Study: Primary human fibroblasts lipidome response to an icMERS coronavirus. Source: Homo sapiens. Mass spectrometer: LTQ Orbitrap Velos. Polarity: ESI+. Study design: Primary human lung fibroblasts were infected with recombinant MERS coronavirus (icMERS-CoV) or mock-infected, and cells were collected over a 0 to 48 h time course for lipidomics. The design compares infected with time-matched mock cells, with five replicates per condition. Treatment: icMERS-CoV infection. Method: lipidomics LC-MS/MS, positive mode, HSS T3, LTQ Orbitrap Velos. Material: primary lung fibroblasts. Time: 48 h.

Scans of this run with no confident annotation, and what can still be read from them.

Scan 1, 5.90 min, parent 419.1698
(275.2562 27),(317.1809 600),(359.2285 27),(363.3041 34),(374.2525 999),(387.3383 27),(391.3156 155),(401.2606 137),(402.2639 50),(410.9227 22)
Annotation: Tentative composition C22H27O8+. This ion alone may not settle the call. Some main peaks are unassigned, so the spectrum may be mixed.

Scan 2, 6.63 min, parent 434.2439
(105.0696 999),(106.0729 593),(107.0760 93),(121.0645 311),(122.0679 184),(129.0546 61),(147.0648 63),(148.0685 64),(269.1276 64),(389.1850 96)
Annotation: Formula candidates: C26H32N3O3+ (score 0.32, explains 70%). Small ions: 129.0546 C6H9O3+, 121.0645 C8H9O+, 105.0696 C8H9+.

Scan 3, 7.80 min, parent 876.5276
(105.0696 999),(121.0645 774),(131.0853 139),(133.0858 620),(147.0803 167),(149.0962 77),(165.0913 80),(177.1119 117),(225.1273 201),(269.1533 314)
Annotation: Likely formula C44H74O16 ([M+NH4]+, ion C44H78NO16+).
Peak formulas, by exact mass: 105.0696: C8H9+; 121.0645: C8H9O+; 131.0853: C10H11+; 133.0858: C6H13O3+; 147.0803: C10H11O+; 149.0962: C10H13O+; 165.0913: C10H13O2+; 177.1119: C8H17O4+; 225.1273: C16H17O+; 269.1533: C18H21O2+
Structure candidates for C44H74O16 [M+NH4]+, most likely first: OCCOCCOCCOCCOCCOCCOCCOCCOCCOCCOCCOCCOCCOCCOCCOc1ccc(CCc2ccccc2)cc1 (in silico), p=0.06; CC(c1ccccc1)c1ccc(OCCOCCOCCOCCOCCOCCOCCOCCOCCOCCOCCOCCOCCOCCOCCO)cc1 (in silico), p=0.04; other, p=0.90

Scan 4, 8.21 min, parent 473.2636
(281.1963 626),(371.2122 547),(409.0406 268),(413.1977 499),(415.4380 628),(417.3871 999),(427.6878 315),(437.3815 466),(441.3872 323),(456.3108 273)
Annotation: Tentative composition C26H37N2O6+. Some main peaks are unassigned, so the spectrum may be mixed.

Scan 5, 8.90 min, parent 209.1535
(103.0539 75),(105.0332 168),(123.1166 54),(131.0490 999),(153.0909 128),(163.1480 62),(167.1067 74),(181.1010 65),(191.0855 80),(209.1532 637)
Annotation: Likely formula C13H20O2 ([M+H]+, ion C13H21O2+).

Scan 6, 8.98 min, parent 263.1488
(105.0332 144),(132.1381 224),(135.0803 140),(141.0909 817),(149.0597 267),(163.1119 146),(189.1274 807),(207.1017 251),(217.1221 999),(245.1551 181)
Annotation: Small ions: 141.0909 C8H13O2+, 132.1381 C7H18NO+.

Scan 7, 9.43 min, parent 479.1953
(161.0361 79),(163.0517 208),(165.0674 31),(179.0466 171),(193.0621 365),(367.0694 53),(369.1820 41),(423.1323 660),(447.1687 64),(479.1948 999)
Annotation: Tentative composition C21H37O8P2+.
Peak formulas, by exact mass: 161.0361: C6H10O3P+; 163.0517: C6H12O3P+; 165.0674: C6H14O3P+; 179.0466: C6H12O4P+; 193.0621: C7H14O4P+; 367.0694: C13H21O8P2+; 369.1820: C19H30O5P+; 423.1323: C17H29O8P2+ (C4H8 lost); 447.1687: C20H33O7P2+ (CH4O lost); 479.1948: C21H37O8P2+ (precursor)

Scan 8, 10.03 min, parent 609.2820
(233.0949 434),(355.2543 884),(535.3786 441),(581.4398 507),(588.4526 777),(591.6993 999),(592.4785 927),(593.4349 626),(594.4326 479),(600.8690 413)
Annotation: Tentative composition C36H42NaO7+. This ion alone may not settle the call. Some main peaks are unassigned, so the spectrum may be mixed.

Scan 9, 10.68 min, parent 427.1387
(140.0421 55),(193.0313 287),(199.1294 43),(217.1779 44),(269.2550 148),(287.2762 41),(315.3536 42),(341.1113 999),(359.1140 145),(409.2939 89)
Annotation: Tentative composition C23H23O8+. This scan alone may not settle the call. Some main peaks are unassigned, so the spectrum may be mixed.

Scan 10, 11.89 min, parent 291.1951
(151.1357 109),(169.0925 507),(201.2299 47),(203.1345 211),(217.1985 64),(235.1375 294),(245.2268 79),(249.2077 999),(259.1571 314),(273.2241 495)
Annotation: Composition C18H27O3+; not identified further. This scan alone may not settle the call. Some main peaks are unassigned, so the spectrum may be mixed.

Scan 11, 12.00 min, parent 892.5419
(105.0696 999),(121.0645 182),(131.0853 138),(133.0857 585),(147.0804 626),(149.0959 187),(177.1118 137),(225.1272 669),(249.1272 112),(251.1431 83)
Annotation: Tentative composition C48H78NO14+.
Peak formulas, by exact mass: 105.0696: C8H9+; 121.0645: C8H9O+; 131.0853: C10H11+; 147.0804: C10H11O+; 149.0959: C10H13O+; 225.1272: C16H17O+; 249.1272: C18H17O+; 251.1431: C18H19O+
Structure candidates for C48H74O14 [M+NH4]+, most likely first: CC(c1ccccc1)c1ccc(OCCOCCOCCOCCOCCOCCOCCOCCOCCOCCOCCOCCOCCO)c(C(C)c2ccccc2)c1, p=0.23; other, p=0.77

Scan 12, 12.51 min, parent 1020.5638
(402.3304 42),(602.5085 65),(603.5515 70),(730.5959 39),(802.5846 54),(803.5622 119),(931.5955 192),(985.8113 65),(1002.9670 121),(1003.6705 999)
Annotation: Tentative composition C50H84NO20+. The selected precursor is its M+2 isotope peak.

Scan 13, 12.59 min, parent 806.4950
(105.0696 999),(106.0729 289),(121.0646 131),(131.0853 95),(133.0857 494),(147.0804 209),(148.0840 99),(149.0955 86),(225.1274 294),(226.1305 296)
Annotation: Small ions: 133.0857 C6H13O3+, 131.0853 C10H11+, 121.0646 C8H9O+, 105.0696 C8H9+. Often a marker: 133.0857 (polyethylene glycol unit); isomers are possible.

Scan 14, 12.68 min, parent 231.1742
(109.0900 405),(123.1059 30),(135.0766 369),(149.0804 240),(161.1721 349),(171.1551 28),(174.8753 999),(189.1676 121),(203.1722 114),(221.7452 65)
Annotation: Composition C16H23O+; not identified further. This scan alone may not settle the call. Some main peaks are unassigned, so the spectrum may be mixed.

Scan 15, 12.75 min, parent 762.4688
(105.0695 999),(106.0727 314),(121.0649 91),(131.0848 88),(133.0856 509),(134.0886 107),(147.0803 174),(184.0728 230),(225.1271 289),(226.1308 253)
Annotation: Small ions: 133.0856 C6H13O3+, 131.0848 C10H11+, 121.0649 C8H9O+, 105.0695 C8H9+. Often a marker: 133.0856 (polyethylene glycol unit); isomers are possible.

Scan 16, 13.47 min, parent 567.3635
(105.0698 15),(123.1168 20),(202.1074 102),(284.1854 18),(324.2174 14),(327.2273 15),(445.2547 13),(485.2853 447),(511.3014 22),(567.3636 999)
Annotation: Likely formula C30H50N2O8 ([M+H]+, ion C30H51N2O8+).
Peak formulas, by exact mass: 123.1168: C9H15+; 202.1074: C9H16NO4+; 284.1854: C15H26NO4+; 485.2853: C24H41N2O8+ (C6H10 lost); 511.3014: C26H43N2O8+ (C4H8 lost); 567.3636: C30H51N2O8+ (precursor)

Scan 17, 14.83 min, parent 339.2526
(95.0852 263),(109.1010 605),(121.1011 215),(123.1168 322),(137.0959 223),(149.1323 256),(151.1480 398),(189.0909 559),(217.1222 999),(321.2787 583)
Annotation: Tentative composition C20H35O4+.
Peak formulas, by exact mass: 95.0852: C7H11+; 109.1010: C8H13+; 121.1011: C9H13+; 123.1168: C9H15+; 137.0959: C9H13O+; 149.1323: C11H17+; 151.1480: C11H19+

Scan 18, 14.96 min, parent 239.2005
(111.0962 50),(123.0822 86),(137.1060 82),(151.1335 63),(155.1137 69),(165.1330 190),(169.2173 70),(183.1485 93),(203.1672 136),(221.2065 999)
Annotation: Composition C15H27O2+; not identified further. This scan alone may not settle the call. Some main peaks are unassigned, so the spectrum may be mixed.

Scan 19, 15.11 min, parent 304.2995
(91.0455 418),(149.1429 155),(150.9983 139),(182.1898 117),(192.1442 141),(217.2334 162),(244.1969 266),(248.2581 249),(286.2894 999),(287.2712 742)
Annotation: Losses from the precursor: H2O to 286.2894.

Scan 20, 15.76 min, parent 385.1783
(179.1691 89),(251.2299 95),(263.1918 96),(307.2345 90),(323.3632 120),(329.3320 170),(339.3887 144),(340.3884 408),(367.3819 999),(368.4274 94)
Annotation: No confident match or formula.

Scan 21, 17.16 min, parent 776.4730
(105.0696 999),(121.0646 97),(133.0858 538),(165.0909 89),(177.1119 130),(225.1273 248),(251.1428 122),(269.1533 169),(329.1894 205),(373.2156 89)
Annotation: Small ions: 133.0858 C6H13O3+, 121.0646 C8H9O+, 105.0696 C8H9+. Often a marker: 133.0858 (polyethylene glycol unit); isomers are possible.

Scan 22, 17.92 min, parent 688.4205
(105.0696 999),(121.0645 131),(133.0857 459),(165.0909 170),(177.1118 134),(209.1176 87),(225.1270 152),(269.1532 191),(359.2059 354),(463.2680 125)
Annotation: Formula candidates: C42H58NO7+ (score 0.36, explains 91%). Small ions: 133.0857 C6H13O3+, 105.0696 C8H9+. Often a marker: 133.0857 (polyethylene glycol unit); isomers are possible.

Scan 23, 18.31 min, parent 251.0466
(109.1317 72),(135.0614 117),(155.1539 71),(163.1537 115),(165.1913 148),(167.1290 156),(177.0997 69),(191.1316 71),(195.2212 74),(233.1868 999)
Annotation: Not annotated.

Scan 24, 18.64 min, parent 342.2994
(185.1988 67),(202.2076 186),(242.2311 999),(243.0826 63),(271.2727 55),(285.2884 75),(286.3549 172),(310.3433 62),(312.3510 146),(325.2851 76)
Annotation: Composition C20H40NO3+; not identified further. This scan alone may not settle the call. Some main peaks are unassigned, so the spectrum may be mixed.

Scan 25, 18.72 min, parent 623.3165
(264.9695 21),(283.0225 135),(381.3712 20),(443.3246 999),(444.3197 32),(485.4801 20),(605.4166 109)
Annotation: A weak lead: LPI 18:0, C27H53O12P, [M+Na]+. This scan alone may not settle the call.
Peak formulas, by exact mass: 443.3246: C23H49NaO4P+

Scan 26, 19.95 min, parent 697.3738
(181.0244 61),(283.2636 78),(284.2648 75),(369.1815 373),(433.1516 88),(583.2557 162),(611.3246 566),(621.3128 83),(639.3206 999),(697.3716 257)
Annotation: Not annotated.

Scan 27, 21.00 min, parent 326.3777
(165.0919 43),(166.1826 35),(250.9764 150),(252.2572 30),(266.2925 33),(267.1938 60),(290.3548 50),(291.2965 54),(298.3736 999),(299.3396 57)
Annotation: Tentative composition C22H48N+. Some main peaks are unassigned, so the spectrum may be mixed.

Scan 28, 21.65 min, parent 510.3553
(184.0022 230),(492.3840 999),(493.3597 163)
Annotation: Tentative composition C25H53NO7P+. Some main peaks are unassigned, so the spectrum may be mixed.

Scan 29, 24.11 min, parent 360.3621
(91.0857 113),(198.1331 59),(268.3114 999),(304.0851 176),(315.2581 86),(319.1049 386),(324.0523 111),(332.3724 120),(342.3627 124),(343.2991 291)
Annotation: Composition C25H46N+; not identified further.

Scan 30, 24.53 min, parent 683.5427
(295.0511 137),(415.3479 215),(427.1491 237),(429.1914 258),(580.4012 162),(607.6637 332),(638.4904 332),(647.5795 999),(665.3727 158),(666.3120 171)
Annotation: No annotation.

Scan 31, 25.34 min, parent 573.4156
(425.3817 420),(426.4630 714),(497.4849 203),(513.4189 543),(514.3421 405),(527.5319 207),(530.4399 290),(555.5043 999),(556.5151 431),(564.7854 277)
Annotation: Losses from the precursor: C3H9N to 514.3421.

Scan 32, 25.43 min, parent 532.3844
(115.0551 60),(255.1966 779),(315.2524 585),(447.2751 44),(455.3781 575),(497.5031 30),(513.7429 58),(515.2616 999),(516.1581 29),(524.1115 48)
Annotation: Composition C28H54NO8+; not identified further. This scan alone may not settle the call.

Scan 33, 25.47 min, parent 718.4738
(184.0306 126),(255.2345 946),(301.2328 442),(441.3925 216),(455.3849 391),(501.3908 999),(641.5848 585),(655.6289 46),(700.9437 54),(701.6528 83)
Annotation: Tentative composition C37H68NO12+. This scan alone may not settle the call. Some main peaks are unassigned, so the spectrum may be mixed.

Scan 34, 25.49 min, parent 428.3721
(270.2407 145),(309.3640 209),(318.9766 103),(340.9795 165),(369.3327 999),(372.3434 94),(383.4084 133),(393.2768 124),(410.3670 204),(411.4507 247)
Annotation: Tentative composition C25H50NO4+.
